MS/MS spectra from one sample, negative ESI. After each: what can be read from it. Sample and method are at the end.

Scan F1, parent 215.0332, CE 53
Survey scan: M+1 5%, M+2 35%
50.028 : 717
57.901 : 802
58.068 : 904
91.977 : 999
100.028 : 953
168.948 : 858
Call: Best ion formula, uncertain: C7H8ClN4O2-. This ion alone may not settle the call. Some main peaks are unassigned, so the spectrum may be mixed. Eluted at 13.4 min.

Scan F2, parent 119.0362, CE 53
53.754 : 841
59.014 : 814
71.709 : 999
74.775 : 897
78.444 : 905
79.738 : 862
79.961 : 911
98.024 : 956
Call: Best ion formula, uncertain: C5H3N4-. Some main peaks are unassigned, so the spectrum may be mixed. The spectrum may be mixed. Eluted at 19.0 min.

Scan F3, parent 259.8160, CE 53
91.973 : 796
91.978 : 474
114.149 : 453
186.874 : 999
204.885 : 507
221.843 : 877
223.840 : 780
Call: Likely inorganic or metal-containing ion. (p = 0.80). Eluted at 9.5 min.

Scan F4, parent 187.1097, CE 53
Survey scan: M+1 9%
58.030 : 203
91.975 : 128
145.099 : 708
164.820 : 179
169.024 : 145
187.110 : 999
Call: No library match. No formula scored well. Neutral losses: C2H2O to 145.099. Eluted at 10.9 min.

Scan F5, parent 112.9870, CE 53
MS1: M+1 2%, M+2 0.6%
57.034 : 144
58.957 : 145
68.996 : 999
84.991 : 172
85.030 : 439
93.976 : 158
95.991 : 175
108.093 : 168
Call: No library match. No formula scored well. Neutral losses: CO to 84.991. Eluted at 13.0 min.

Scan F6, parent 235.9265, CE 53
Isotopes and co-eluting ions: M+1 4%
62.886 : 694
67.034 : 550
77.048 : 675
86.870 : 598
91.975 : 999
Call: Likely inorganic or metal-containing ion. (p = 0.65). Eluted at 14.7 min.

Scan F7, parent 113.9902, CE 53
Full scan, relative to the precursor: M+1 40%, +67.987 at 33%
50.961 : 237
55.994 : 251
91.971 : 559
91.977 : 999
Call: Likely inorganic or metal-containing ion. (p = 0.65). Eluted at 11.2 min.

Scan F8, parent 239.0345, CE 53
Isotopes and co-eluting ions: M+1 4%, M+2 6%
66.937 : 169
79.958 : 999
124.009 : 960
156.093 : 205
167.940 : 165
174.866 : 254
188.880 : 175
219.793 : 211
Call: Likely inorganic or metal-containing ion. (p = 0.65). Eluted at 13.4 min.

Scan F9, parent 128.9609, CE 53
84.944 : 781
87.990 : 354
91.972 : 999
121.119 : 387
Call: Likely inorganic or metal-containing ion. (p = 0.65) The spectrum may be mixed. Eluted at 14.3 min.

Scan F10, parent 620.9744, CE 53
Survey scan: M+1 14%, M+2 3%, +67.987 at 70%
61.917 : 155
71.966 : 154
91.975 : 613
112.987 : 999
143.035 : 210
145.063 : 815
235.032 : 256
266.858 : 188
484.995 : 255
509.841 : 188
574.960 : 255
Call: Likely inorganic or metal-containing ion. (p = 0.65). Eluted at 12.0 min.

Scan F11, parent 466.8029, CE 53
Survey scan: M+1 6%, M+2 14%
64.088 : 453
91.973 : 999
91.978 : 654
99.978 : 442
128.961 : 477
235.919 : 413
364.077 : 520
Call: Likely inorganic or metal-containing ion. (p = 0.65). Eluted at 10.5 min.

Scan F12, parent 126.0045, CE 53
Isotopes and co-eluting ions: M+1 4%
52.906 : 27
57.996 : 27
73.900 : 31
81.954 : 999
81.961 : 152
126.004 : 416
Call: Likely inorganic or metal-containing ion. (p = 0.65). Eluted at 11.1 min.

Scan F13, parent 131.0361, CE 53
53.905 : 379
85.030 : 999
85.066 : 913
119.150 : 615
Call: Best ion formula, uncertain: C6H3N4-. Some main peaks are unassigned, so the spectrum may be mixed. The spectrum may be mixed. Eluted at 10.8 min.

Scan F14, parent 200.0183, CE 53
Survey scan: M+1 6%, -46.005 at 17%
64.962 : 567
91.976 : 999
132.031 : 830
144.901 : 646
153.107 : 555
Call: Likely inorganic or metal-containing ion. (p = 0.65). Eluted at 12.4 min.

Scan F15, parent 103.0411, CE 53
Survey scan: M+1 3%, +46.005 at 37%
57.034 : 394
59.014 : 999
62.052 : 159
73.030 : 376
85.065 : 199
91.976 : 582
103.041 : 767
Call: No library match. No formula scored well. Neutral losses: CH2O to 73.030. Eluted at 9.2 min.

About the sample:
Species: Rattus norvegicus
MS platform: Thermo Q Exactive Orbitrap
Treatment: vehicle (saline)
Material: serum
Health: control (group housed)
Time: 3 weeks treatment
Sample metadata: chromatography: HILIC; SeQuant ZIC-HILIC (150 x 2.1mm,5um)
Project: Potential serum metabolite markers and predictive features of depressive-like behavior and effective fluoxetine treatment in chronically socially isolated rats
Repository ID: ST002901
